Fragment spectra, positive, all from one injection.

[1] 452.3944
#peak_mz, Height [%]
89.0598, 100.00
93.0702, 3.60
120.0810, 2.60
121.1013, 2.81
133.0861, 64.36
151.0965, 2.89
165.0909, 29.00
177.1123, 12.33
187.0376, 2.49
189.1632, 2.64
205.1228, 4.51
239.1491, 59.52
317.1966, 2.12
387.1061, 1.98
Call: C24H54NO6+; most likely C24H50O6 as [M+NH4]+. No structure assigned. Estimated probability 0.75. tR 467 s.
Possible structures for C24H50O6 [M+NH4]+ (probability): 0.47 CCCCCCCCCCCCCCOCCOCCOCCOCCOCCO | 0.53 none of these
Annotated peaks: 165.0909 = C10H13O2+ | 239.1491 = C10H23O6+

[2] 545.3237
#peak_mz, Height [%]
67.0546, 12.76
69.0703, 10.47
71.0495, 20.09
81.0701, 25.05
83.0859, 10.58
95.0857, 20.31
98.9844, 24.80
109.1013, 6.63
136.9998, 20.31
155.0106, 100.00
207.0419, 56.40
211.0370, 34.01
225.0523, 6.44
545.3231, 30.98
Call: Small ions: 109.1013 C8H13+, 95.0857 C7H11+, 83.0859 C6H11+, 81.0701 C6H9+, 71.0495 C4H7O+, 69.0703 C5H9+, 67.0546 C5H7+. Tentative formulas, best first: C28H50O8P+ 0.39. tR 468 s.

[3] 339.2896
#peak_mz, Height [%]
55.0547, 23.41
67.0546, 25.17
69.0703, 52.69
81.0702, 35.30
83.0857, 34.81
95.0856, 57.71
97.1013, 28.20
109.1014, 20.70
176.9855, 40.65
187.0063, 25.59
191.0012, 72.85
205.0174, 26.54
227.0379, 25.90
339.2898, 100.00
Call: Ion formula probably C21H39O3+. Possibly formed in the source. Estimated probability 0.83. tR 468 s.
Annotated peaks: 55.0547 = C4H7+ | 67.0546 = C5H7+ | 69.0703 = C5H9+ | 81.0702 = C6H9+ | 83.0857 = C6H11+ | 95.0856 = C7H11+ | 97.1013 = C7H13+ | 109.1014 = C8H13+ | 339.2898 = C21H39O3+ (precursor)

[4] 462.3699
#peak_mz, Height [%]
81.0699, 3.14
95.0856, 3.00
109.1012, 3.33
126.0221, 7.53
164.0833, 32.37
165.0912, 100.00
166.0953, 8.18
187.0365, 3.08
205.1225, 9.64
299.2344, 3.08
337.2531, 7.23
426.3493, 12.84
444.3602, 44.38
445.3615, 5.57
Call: Precursor loses H2O to 444.3602, 2 H2O to 426.3493. Tentative formulas, best first: C25H53NO4P+ 0.78; C27H48N3O3+ 0.20. If right, neutral C25H52NO4P, [M+H]+. tR 469 s.

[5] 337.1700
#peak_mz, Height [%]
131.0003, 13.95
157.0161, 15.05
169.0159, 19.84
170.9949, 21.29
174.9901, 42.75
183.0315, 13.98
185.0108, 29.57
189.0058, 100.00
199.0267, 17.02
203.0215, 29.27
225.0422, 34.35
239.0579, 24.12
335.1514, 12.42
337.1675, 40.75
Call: Likely nickel adduct ion: NiC15H35O2S+. Estimated probability 0.66. tR 469 s.

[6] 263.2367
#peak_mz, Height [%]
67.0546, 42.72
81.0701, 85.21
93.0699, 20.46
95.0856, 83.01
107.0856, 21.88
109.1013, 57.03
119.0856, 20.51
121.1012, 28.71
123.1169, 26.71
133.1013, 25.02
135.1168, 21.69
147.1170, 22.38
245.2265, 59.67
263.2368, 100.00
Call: Composition C18H31O+; not identified further. Estimated probability 1.00. tR 470 s.
Annotated peaks: 67.0546 = C5H7+ (C13H24O lost) | 81.0701 = C6H9+ (C12H22O lost) | 93.0699 = C7H9+ (C11H22O lost) | 95.0856 = C7H11+ (C11H20O lost) | 107.0856 = C8H11+ (C10H20O lost) | 109.1013 = C8H13+ (C10H18O lost) | 119.0856 = C9H11+ (C9H20O lost) | 121.1012 = C9H13+ (C9H18O lost) | 123.1169 = C9H15+ (C9H16O lost) | 133.1013 = C10H13+ (C8H18O lost) | 135.1168 = C10H15+ (C8H16O lost) | 147.1170 = C11H15+ (C7H16O lost) | 245.2265 = C18H29+ (H2O lost) | 263.2368 = C18H31O+ (precursor)

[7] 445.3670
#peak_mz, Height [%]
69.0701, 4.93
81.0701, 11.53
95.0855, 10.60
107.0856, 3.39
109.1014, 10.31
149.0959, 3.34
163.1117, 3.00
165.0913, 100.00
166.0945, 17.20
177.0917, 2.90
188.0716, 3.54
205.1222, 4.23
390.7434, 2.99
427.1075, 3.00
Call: C29H49O3+; most likely C29H48O3 as [M+H]+. No structure assigned. Estimated probability 0.73. tR 470 s.
Possible structures for C29H48O3 [M+H]+ (probability): 0.13 Cc1c(C)c2c(c(C)c1O)CC(=O)C(C)(CCCC(C)CCCC(C)CCCC(C)C)O2 | 0.03 Cc1c(C)c2c(c(C)c1O)CCC(C)(CCCC(C)CCCC(C)CCCC1(C)CO1)O2 (in silico) | 0.84 none of these
Annotated peaks: 69.0701 = C5H9+ | 81.0701 = C6H9+ | 95.0855 = C7H11+ | 109.1014 = C8H13+ | 165.0913 = C10H13O2+ | 205.1222 = C13H17O2+

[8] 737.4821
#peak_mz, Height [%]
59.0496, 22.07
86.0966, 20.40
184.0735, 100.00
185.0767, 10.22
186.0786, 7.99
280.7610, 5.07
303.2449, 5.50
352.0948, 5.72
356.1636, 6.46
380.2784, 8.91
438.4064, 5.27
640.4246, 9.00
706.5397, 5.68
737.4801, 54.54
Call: Small ions: 86.0966 C5H12N+, 59.0496 C3H7O+. tR 471 s.

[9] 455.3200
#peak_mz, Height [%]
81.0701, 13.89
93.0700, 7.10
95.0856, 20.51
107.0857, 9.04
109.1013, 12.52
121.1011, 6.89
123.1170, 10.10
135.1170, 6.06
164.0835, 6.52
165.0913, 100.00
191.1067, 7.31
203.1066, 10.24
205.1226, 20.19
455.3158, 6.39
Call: Ion formula probably C22H47O9+. The call may need more than this one scan. Estimated probability 0.61. tR 472 s.
Annotated peaks: 81.0701 = C6H9+ | 93.0700 = C7H9+ | 95.0856 = C7H11+ | 107.0857 = C8H11+ | 109.1013 = C8H13+ | 121.1011 = C9H13+ | 123.1170 = C9H15+ | 135.1170 = C10H15+ | 165.0913 = C10H13O2+ | 191.1067 = C12H15O2+ | 203.1066 = C13H15O2+ | 205.1226 = C13H17O2+

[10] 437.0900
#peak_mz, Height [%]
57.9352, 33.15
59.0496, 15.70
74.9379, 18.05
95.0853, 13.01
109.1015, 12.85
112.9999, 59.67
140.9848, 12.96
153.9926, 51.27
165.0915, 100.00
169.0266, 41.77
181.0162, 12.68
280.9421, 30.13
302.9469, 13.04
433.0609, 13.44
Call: Small ions: 109.1015 C8H13+, 95.0853 C7H11+, 59.0496 C3H7O+. tR 472 s.

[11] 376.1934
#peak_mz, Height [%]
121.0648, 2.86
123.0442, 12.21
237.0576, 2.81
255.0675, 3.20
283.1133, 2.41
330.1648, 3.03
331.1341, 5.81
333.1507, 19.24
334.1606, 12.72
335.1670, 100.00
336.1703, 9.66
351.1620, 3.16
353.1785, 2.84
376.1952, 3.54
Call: Small ions: 123.0442 C7H7O2+. Tentative formulas, best first: C21H30NO3S+ 0.23. tR 472 s.

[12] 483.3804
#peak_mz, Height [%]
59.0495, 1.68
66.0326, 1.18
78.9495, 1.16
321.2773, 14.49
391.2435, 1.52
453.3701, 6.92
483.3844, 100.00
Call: Precursor loses CH2O to 453.3701. Small ions: 59.0495 C3H7O+. tR 473 s.

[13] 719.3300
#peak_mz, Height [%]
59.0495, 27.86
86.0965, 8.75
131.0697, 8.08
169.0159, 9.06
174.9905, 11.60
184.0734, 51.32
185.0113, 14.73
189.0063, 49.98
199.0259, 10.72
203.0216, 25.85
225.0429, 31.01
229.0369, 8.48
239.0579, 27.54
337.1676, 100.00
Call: Small ions: 86.0965 C5H12N+, 59.0495 C3H7O+. tR 473 s.

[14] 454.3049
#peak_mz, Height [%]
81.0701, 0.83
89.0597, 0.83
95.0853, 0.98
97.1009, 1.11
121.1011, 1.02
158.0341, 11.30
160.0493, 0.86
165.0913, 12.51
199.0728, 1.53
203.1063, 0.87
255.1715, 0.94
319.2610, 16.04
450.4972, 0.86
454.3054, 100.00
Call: Small ions: 121.1011 C9H13+, 97.1009 C7H13+, 95.0853 C7H11+, 89.0597 C4H9O2+, 81.0701 C6H9+. tR 474 s.

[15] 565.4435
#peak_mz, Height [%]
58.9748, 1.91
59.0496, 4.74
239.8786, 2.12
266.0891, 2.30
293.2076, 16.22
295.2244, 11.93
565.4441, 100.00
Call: Ion formula probably C32H62NaO6+. A better scan would help confirm this. tR 474 s.

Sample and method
Source: Mus musculus
MS platform: Q Exactive
Preparation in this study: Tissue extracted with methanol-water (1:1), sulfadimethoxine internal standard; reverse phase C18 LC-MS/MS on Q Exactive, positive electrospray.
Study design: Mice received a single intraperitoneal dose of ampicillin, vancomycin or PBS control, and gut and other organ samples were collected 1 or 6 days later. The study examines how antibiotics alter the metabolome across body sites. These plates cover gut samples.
Sample metadata: method: reverse phase C18, positive ESI, Q Exactive; extract: methanol-water (1:1)
Data set: ABX 3D Mouse Plates 1-16
Keywords: 3DMouse
